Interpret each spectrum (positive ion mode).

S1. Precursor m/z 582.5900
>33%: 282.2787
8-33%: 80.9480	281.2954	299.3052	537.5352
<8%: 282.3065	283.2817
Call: Likely formula C36H72N2O2 ([M+NH4]+, ion C36H76N3O2+). RT = 5.4 min.
Candidates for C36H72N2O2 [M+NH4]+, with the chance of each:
- N-[2-(hexadecanoylamino)ethyl]octadecanamide, CCCCCCCCCCCCCCCCCC(=O)NCCNC(=O)CCCCCCCCCCCCCCC (0.63)
- none of these (0.37)
Fragment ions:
- m/z 281.2954 C18H37N2+
- m/z 282.2787 C18H36NO+
- m/z 299.3052 C18H39N2O+
- m/z 537.5352 C34H69N2O2+ loss of C2H7N

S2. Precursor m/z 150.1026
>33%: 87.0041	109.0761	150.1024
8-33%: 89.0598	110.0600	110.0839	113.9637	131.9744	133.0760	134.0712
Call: Ion formula C8H12N3+; adduct and structure open. RT = 5.5 min

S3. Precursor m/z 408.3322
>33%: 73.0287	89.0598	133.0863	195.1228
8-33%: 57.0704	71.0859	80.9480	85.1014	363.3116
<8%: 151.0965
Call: Likely 2-[2-[2-(2-dodecoxyethoxy)ethoxy]ethoxy]ethyl formate, CCCCCCCCCCCCOCCOCCOCCOCCOC=O or a close isomer (C21H42O6, [M+NH4]+). RT = 5.4 min.
Candidates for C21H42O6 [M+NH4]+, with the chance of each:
- 2-[2-[2-(2-dodecoxyethoxy)ethoxy]ethoxy]ethyl formate, CCCCCCCCCCCCOCCOCCOCCOCCOC=O (0.70)
- none of these (0.30)
Fragment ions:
- m/z 57.0704 C4H9+
- m/z 71.0859 C5H11+
- m/z 73.0287 C3H5O2+
- m/z 85.1014 C6H13+
- m/z 151.0965 C6H15O4+
- m/z 195.1228 C8H19O5+
- m/z 363.3116 C20H43O5+ loss of CH3NO

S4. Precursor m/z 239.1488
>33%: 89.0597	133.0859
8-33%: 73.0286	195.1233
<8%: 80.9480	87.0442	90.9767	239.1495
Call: [M+H]+ of C10H22O6, probably pentaethylene glycol, OCCOCCOCCOCCOCCO. Likely class: Organooxygen compounds. RT = 5.6 min.
Candidates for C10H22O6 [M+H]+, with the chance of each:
- pentaethylene glycol, OCCOCCOCCOCCOCCO (0.87)
- none of these (0.13)
Fragment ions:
- m/z 73.0286 C3H5O2+ loss of C7H18O4
- m/z 87.0442 C4H7O2+ loss of C6H16O4
- m/z 89.0597 C4H9O2+ (*CCOCCO)
- m/z 133.0859 C6H13O3+ (*CCOCCOCCO)
- m/z 195.1233 C8H19O5+ loss of C2H4O
- m/z 239.1495 C10H23O6+ (precursor)

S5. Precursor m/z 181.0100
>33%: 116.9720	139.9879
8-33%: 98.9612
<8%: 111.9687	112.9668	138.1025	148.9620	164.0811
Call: Reads as inorganic or metal-containing ion. A better scan would help confirm this. RT = 5.7 min

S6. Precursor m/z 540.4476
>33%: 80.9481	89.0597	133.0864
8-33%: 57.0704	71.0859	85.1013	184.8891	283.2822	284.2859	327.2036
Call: Likely formula C28H58O8 ([M+NH4]+, ion C28H62NO8+). RT = 5.4 min.
Candidates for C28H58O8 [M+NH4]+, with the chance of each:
- CCCCCCCCCCCCCCOCCOCCOCCOCCOCCOCCOCCO (0.45)
- none of these (0.55)
Fragment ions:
- m/z 57.0704 C4H9+
- m/z 71.0859 C5H11+
- m/z 85.1013 C6H13+

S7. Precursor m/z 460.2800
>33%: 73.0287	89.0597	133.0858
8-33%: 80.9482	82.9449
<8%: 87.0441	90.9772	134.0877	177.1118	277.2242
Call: Fragments with one fitting formula: 89.0597 C4H9O2+, 87.0441 C4H7O2+, 73.0287 C3H5O2+. Tentative formulas, best first: C21H44NNaO6P+ 0.27; C25H38N3O5+ 0.17. RT = 5.5 min

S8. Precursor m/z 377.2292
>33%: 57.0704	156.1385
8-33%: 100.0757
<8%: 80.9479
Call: Tentative composition C20H34NaO5+. Another ion of the same compound would help confirm this. RT = 5.5 min.
Fragment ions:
- m/z 57.0704 C4H9+

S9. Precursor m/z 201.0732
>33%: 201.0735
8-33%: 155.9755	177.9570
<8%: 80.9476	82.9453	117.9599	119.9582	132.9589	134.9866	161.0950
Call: Reads as inorganic or metal-containing ion. A better scan would help confirm this. RT = 5.5 min

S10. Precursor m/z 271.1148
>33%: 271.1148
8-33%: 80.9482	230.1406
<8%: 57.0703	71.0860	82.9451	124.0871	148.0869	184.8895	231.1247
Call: Reads as inorganic or metal-containing ion. A better scan would help confirm this. RT = 5.7 min

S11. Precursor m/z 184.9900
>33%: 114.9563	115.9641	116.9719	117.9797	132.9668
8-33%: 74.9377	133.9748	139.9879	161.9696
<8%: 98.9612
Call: Reads as inorganic or metal-containing ion. RT = 5.6 min

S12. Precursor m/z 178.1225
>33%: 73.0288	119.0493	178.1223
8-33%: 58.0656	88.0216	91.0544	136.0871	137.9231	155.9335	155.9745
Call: Ion formula C11H16NO+; adduct and structure open. A better scan would help confirm this. RT = 5.7 min

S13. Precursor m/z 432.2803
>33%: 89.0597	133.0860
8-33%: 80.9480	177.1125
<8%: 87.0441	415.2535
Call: [M+NH4]+ of C18H38O10, probably Nonaethylene glycol, OCCOCCOCCOCCOCCOCCOCCOCCOCCO. Likely class: Organooxygen compounds. RT = 5.6 min.
Candidates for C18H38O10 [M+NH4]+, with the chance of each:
- Nonaethylene glycol, OCCOCCOCCOCCOCCOCCOCCOCCOCCO (0.87)
- none of these (0.13)
Fragment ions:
- m/z 87.0441 C4H7O2+
- m/z 89.0597 C4H9O2+ (*CCOCCO)
- m/z 133.0860 C6H13O3+ (*CCOCCOCCO)
- m/z 177.1125 C8H17O4+ (*CCOCCOCCOCCO)
- m/z 415.2535 C18H39O10+ loss of NH3

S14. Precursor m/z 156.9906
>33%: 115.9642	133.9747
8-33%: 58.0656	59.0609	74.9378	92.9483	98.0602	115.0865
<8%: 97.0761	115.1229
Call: Reads as inorganic or metal-containing ion. A better scan would help confirm this. RT = 5.7 min

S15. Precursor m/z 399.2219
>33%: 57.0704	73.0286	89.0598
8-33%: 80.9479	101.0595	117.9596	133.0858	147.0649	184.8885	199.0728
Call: Likely formula C17H34O10 ([M+H]+, ion C17H35O10+). A better scan would help confirm this. RT = 5.5 min.
Candidates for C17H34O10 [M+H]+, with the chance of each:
- O=COCCOCCOCCOCCOCCOCCOCCOCCO (in silico) (0.13)
- O=C(O)CCOCCOCCOCCOCCOCCOCCOCCO (0.12)
- none of these (0.75)
Fragment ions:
- m/z 57.0704 C4H9+
- m/z 73.0286 C3H5O2+
- m/z 89.0598 C4H9O2+
- m/z 101.0595 C5H9O2+
- m/z 133.0858 C6H13O3+
- m/z 147.0649 C6H11O4+

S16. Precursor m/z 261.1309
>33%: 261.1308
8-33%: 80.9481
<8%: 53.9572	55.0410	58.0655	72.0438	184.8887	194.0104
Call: Ion formula C10H22NaO6+; adduct and structure open. Another ion of the same compound would help confirm this. RT = 5.4 min

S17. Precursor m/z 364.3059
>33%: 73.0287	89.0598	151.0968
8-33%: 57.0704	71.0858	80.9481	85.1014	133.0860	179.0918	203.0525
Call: Likely 2-[2-(2-dodecoxyethoxy)ethoxy]ethyl formate, CCCCCCCCCCCCOCCOCCOCCOC=O or a close isomer (C19H38O5, [M+NH4]+). Likely class: Carboxylic acids and derivatives. RT = 5.4 min.
Candidates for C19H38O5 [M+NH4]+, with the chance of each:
- 2-[2-(2-dodecoxyethoxy)ethoxy]ethyl formate, CCCCCCCCCCCCOCCOCCOCCOC=O (0.72)
- none of these (0.28)
Fragment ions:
- m/z 57.0704 C4H9+
- m/z 71.0858 C5H11+
- m/z 73.0287 C3H5O2+
- m/z 85.1014 C6H13+
- m/z 151.0968 C6H15O4+
- m/z 179.0918 C7H15O5+ loss of C12H27N

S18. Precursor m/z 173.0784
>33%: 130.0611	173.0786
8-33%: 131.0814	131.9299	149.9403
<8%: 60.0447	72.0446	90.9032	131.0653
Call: Tentative composition C6H14NaO4+. Another ion of the same compound would help confirm this. RT = 5.7 min

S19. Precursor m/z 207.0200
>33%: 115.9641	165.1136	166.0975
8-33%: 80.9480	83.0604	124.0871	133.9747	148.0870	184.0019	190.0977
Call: Not annotated. RT = 5.7 min

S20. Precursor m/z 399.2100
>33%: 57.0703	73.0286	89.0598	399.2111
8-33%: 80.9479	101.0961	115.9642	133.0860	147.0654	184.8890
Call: Fragments with one fitting formula: 133.0860 C6H13O3+, 101.0961 C6H13O+, 89.0598 C4H9O2+, 73.0286 C3H5O2+, 57.0703 C4H9+. Tentative formulas, best first: C17H32N2NaO7+ 0.28. RT = 5.6 min

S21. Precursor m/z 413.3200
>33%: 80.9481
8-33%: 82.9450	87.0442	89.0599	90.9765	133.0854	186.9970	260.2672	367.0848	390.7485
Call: Fragments with one fitting formula: 89.0599 C4H9O2+, 87.0442 C4H7O2+. RT = 5.5 min

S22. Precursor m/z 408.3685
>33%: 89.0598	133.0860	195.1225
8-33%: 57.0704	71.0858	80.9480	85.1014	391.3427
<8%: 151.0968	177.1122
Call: [M+NH4]+ of C22H46O5; a weak lead is 2-[2-[2-(2-tetradecoxyethoxy)ethoxy]ethoxy]ethanol, CCCCCCCCCCCCCCOCCOCCOCCOCCO or something close to it. Likely class: Organooxygen compounds. RT = 5.5 min.
Candidates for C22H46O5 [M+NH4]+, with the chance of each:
- 2-[2-[2-(2-tetradecoxyethoxy)ethoxy]ethoxy]ethanol, CCCCCCCCCCCCCCOCCOCCOCCOCCO (0.69)
- none of these (0.31)
Fragment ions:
- m/z 57.0704 C4H9+
- m/z 71.0858 C5H11+
- m/z 85.1014 C6H13+
- m/z 151.0968 C6H15O4+
- m/z 195.1225 C8H19O5+
- m/z 391.3427 C22H47O5+ loss of NH3

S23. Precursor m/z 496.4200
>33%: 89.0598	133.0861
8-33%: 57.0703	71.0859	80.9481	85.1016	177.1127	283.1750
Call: [M+NH4]+ of C26H54O7; a weak lead is 3,6,9,12,15,18-Hexaoxadotriacontan-1-ol, CCCCCCCCCCCCCCOCCOCCOCCOCCOCCOCCO or something close to it. RT = 5.4 min.
Candidates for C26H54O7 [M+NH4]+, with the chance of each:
- 3,6,9,12,15,18-Hexaoxadotriacontan-1-ol, CCCCCCCCCCCCCCOCCOCCOCCOCCOCCOCCO (0.58)
- none of these (0.42)
Fragment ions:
- m/z 57.0703 C4H9+
- m/z 71.0859 C5H11+
- m/z 85.1016 C6H13+
- m/z 283.1750 C12H27O7+

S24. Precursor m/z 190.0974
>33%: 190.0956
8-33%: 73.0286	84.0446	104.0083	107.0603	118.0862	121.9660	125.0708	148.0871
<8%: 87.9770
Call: Losses from the precursor: C2H2O to 148.0871. Fragments with one fitting formula: 148.0871 C8H10N3+, 107.0603 C6H7N2+, 84.0446 C4H6NO+. RT = 5.6 min

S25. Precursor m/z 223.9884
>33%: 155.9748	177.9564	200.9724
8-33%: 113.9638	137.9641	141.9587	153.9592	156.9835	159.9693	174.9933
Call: Reads as inorganic or metal-containing ion. RT = 5.6 min

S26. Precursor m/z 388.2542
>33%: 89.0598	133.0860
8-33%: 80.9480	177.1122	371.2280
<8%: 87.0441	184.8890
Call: [M+NH4]+ of C16H34O9, probably Octaethylene glycol, OCCOCCOCCOCCOCCOCCOCCOCCO. Likely class: Organooxygen compounds. RT = 5.5 min.
Candidates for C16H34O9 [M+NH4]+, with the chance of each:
- Octaethylene glycol, OCCOCCOCCOCCOCCOCCOCCOCCO (0.89)
- none of these (0.11)
Fragment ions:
- m/z 87.0441 C4H7O2+
- m/z 89.0598 C4H9O2+ (*CCOCCO)
- m/z 133.0860 C6H13O3+ (*CCOCCOCCO)
- m/z 177.1122 C8H17O4+ (*CCOCCOCCOCCO)
- m/z 371.2280 C16H35O9+ loss of NH3

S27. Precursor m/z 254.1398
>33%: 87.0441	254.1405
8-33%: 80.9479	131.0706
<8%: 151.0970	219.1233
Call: Fragments with one fitting formula: 131.0706 C6H11O3+, 87.0441 C4H7O2+. RT = 5.7 min

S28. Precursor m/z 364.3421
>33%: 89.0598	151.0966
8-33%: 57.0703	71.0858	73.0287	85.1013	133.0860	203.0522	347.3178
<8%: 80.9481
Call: Likely 2-[2-(2-tetradecoxyethoxy)ethoxy]ethanol, CCCCCCCCCCCCCCOCCOCCOCCO or a close isomer (C20H42O4, [M+NH4]+). Likely class: Organooxygen compounds. RT = 5.5 min.
Candidates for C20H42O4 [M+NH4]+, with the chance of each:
- 2-[2-(2-tetradecoxyethoxy)ethoxy]ethanol, CCCCCCCCCCCCCCOCCOCCOCCO (0.71)
- none of these (0.29)
Fragment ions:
- m/z 57.0703 C4H9+
- m/z 71.0858 C5H11+
- m/z 73.0287 C3H5O2+
- m/z 85.1013 C6H13+
- m/z 151.0966 C6H15O4+

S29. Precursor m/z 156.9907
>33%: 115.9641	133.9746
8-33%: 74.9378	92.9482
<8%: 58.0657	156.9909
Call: Reads as inorganic or metal-containing ion. RT = 5.3 min

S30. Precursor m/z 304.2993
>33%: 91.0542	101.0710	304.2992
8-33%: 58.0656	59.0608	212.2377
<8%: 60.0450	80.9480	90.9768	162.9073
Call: Likely Benzododecinium, CCCCCCCCCCCC[N+](C)(C)Cc1ccccc1 or a close isomer (C21H38N, [M]+). Likely class: Benzene and substituted derivatives. RT = 5.7 min.
Candidates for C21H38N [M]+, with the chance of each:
- Benzododecinium, CCCCCCCCCCCC[N+](C)(C)Cc1ccccc1 (0.71)
- none of these (0.29)
Fragment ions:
- m/z 58.0656 C3H8N+
- m/z 91.0542 C7H7+
- m/z 212.2377 C14H30N+ loss of C7H8
- m/z 304.2992 C21H38N+ (precursor)

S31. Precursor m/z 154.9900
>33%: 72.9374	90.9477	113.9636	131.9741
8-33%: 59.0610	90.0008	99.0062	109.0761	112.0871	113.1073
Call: Likely iron adduct ion: FeC4H7N2O+. RT = 5.4 min

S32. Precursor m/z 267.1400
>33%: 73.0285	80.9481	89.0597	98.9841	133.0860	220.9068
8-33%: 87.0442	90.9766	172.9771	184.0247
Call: Fragments with one fitting formula: 89.0597 C4H9O2+, 87.0442 C4H7O2+, 73.0285 C3H5O2+. RT = 5.4 min

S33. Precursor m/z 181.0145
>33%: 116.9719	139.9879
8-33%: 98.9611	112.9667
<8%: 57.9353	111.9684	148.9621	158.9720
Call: Reads as inorganic or metal-containing ion. RT = 5.3 min

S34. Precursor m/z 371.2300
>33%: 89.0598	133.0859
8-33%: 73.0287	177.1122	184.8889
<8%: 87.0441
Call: Likely Octaethylene glycol, OCCOCCOCCOCCOCCOCCOCCOCCO or a close isomer (C16H34O9, [M+H]+). RT = 5.6 min.
Candidates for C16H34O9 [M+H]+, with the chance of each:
- Octaethylene glycol, OCCOCCOCCOCCOCCOCCOCCOCCO (0.46)
- none of these (0.54)
Fragment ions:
- m/z 73.0287 C3H5O2+
- m/z 87.0441 C4H7O2+
- m/z 89.0598 C4H9O2+
- m/z 133.0859 C6H13O3+
- m/z 177.1122 C8H17O4+ loss of C8H18O5

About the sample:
Instrument: Q Exactive
Run type: blank
Method: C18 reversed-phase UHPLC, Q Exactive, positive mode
Dataset: EMP 500 Metabolomics
Accession: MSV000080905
